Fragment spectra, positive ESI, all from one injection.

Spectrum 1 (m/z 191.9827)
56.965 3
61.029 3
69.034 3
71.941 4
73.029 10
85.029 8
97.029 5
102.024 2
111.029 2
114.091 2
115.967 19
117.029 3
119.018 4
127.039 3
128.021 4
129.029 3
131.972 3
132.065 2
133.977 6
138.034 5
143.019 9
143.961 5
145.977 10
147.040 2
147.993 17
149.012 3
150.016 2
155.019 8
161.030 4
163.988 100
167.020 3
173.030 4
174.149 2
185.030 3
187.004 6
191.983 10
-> Reads as inorganic or metal-containing ion. Eluted at 0.3 min.

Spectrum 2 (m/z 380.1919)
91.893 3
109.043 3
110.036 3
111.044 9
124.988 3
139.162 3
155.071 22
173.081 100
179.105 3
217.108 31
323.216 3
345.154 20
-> Likely O=C(O)CCCCC(=O)OCCOCCOC(=O)CCCCC(=O)O (C16H26O9, [M+NH4]+). Eluted at 3.2 min.
Fragment ions: m/z 111.044 C6H7O2+; m/z 155.071 C8H11O3+; m/z 173.081 C8H13O4+ from *CCOC(=O)CCCCC(=O)O; m/z 217.108 C10H17O5+ from *CCOCCOC(=O)CCCCC(=O)O; m/z 345.154 C16H25O8+
Candidates for C16H26O9 [M+NH4]+, with the chance of each: O=C(O)CCCCC(=O)OCCOCCOC(=O)CCCCC(=O)O 0.78; not listed 0.22

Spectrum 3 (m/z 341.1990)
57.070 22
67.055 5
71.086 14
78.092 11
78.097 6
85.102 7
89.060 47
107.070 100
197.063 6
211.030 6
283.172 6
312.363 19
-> Fragments with one fitting formula: 107.070 C4H11O3+, 89.060 C4H9O2+, 85.102 C6H13+, 71.086 C5H11+, 67.055 C5H7+. Commonly read as 89.060 (polyethylene glycol unit), though other structures fit. No confident formula. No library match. Eluted at 4.8 min.

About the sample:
Organism or sample type: Homo sapiens
Acquired on: Q Exactive
Material: skin swab
Project: Pharm vs Control Skin study
Keywords: Skin, Metabolomics, Drugs
